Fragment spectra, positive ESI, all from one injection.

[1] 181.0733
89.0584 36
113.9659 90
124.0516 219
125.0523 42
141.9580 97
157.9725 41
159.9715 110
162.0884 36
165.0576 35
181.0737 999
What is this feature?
Ion formula C7H9N4O2+; adduct and structure open. A better scan would help confirm this. tR 1.7 min.

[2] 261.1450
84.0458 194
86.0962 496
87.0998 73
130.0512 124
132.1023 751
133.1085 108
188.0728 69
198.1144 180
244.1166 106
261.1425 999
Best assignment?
Losses from the precursor: C5H7NO3 to 132.1023. Tentative formulas, best first: C11H21N2O5+ (score 0.87, explains 41%). The first would be C11H20N2O5 as [M+H]+. Under C11H21N2O5+: fragments: 198.1144 C10H16NO3+, 132.1023 C6H14NO2+, 130.0512 C5H8NO3+, 86.0962 C5H12N+. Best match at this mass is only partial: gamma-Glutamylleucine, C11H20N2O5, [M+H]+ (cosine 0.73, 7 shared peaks). tR 1.7 min.

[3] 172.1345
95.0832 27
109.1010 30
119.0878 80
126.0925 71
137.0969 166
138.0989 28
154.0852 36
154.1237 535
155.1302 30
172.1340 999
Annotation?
[M+H]+ of C9H17NO2; best candidate, uncertain: gabapentin, NCC1(CC(=O)O)CCCCC1. A better scan would help confirm this. (p = 0.54). tR 1.7 min.
Peak assignments: 109.1010: C8H13+ (loss of CH5NO2); 126.0925: C7H12NO+ (loss of C2H6O); 137.0969: C9H13O+ (loss of H2O + NH3); 154.1237: C9H16NO+ (loss of H2O); 172.1340: precursor
Structure candidates for C9H17NO2 [M+H]+, most likely first: gabapentin, NCC1(CC(=O)O)CCCCC1: 0.54; 6-hydroxy-2,6-dimethylhept-4-enamide, CC(CC=CC(C)(C)O)C(N)=O: 0.07; something else: 0.39

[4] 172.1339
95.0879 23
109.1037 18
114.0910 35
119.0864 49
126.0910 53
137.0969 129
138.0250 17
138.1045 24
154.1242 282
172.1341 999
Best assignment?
[M+H]+ of C9H17NO2, probably gabapentin, NCC1(CC(=O)O)CCCCC1. Likely class: Carboxylic acids and derivatives. (p = 0.83). tR 1.7 min.
Peak assignments: 114.0910: C6H12NO+ (loss of C3H6O); 119.0864: C9H11+ (loss of 2 H2O + NH3); 126.0910: C7H12NO+ (loss of C2H6O); 137.0969: C9H13O+ (loss of H2O + NH3); 154.1242: C9H16NO+ (loss of H2O); 172.1341: precursor
Structure candidates for C9H17NO2 [M+H]+, most likely first: gabapentin, NCC1(CC(=O)O)CCCCC1: 0.83; something else: 0.17

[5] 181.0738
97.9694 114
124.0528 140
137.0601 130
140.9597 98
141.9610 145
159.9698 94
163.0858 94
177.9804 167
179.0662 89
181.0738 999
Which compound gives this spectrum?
Ion formula C7H9N4O2+; adduct and structure open. A better scan would help confirm this. tR 1.6 min.

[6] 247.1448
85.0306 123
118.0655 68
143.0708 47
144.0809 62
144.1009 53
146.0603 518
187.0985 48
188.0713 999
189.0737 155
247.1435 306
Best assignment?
Ion formula C14H19N2O2+; adduct and structure open. A better scan would help confirm this. (p = 0.97). tR 1.8 min.
Peak assignments: 118.0655: C8H8N+; 144.0809: C10H10N+; 146.0603: C9H8NO+; 188.0713: C11H10NO2+ (loss of C3H9N); 247.1435: precursor

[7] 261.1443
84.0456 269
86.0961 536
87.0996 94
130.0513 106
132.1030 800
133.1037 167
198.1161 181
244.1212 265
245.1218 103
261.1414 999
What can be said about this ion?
Tentative formulas, best first: C11H21N2O5+ (score 0.88, explains 46%). The first would be C11H20N2O5 as [M+H]+. Under C11H21N2O5+: main product ions: 132.1030 C6H14NO2+, 130.0513 C5H8NO3+, 86.0961 C5H12N+, 84.0456 C4H6NO+. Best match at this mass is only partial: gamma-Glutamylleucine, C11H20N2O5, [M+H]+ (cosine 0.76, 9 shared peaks). tR 1.7 min.

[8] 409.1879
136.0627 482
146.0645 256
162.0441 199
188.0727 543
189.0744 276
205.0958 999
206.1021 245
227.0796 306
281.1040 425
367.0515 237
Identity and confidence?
Ion formula probably C22H25N4O4+. A better scan would help confirm this. tR 1.7 min.

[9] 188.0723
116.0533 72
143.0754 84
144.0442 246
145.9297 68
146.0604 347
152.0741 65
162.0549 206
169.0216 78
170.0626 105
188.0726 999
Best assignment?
Ion formula C11H10NO2+; adduct and structure open. A better scan would help confirm this. tR 1.8 min.

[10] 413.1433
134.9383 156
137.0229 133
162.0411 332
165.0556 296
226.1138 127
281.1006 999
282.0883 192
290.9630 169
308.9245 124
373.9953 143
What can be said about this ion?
[M+H]+ of C15H20N6O8; probably N6-Threonylcarbamoyladenosine, CC(O)C(NC(=O)Nc1ncnc2c1ncn2C1OC(CO)C(O)C1O)C(=O)O or a near isomer. Likely class: Purine nucleosides. (p = 0.75). tR 1.8 min.
Peak assignments: 137.0229: C5H3N3O2+•; 165.0556: C9H9O3+; 281.1006: C10H13N6O4+; 282.0883: C13H10N6O2+•
Structure candidates for C15H20N6O8 [M+H]+, most likely first: N6-Threonylcarbamoyladenosine, CC(O)C(NC(=O)Nc1ncnc2c1ncn2C1OC(CO)C(O)C1O)C(=O)O: 0.43; CC(O)C(NC(=O)Nc1ncnc2c1ncn2C1(CO)OCC(O)C1O)C(=O)O: 0.09; CC(O)C(N)C(=O)OC(=O)Nc1ncnc2c1ncn2C1OC(CO)C(O)C1O: 0.06; CC(O)C(NC(=O)Nc1ncnc2c1ncn2C1(O)COC(CO)C1O)C(=O)O: 0.04; something else: 0.38

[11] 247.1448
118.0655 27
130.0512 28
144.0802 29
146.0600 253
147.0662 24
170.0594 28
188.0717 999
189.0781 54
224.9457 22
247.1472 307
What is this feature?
Ion formula C14H19N2O2+; adduct and structure open. A better scan would help confirm this. (p = 0.98). tR 1.8 min.
Peak assignments: 146.0600: C9H8NO+; 188.0717: C11H10NO2+ (loss of C3H9N); 247.1472: precursor

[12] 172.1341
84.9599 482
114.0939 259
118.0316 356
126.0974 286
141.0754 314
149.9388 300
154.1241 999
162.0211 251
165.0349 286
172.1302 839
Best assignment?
Losses from the precursor: H2O to 154.1241. Small ions: 154.1241 C9H16NO+. tR 1.8 min.

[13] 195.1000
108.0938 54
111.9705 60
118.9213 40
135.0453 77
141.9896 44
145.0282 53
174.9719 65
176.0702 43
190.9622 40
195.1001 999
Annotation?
Ion formula probably C9H16NaO3+. A better scan would help confirm this. tR 1.8 min.

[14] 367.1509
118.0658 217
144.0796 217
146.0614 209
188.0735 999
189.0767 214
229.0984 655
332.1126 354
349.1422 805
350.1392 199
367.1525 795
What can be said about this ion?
Ion formula C17H23N2O7+; adduct and structure open. (p = 1.00). tR 1.6 min.
Peak assignments: 118.0658: C8H8N+; 146.0614: C9H8NO+; 229.0984: C13H13N2O2+; 332.1126: C17H18NO6+ (loss of H2O + NH3); 349.1422: C17H21N2O6+ (loss of H2O); 367.1525: precursor

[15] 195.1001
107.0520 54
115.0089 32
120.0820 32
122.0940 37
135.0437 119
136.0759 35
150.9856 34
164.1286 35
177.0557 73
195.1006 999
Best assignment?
Small ions: 120.0820 C8H10N+. tR 1.8 min.

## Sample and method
Organism or sample type: Homo sapiens
Instrument: maXis 4G
Preparation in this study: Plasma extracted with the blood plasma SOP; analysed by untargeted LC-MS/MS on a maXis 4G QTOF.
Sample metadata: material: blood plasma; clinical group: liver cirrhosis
Study: Nobel twin study blood plasma
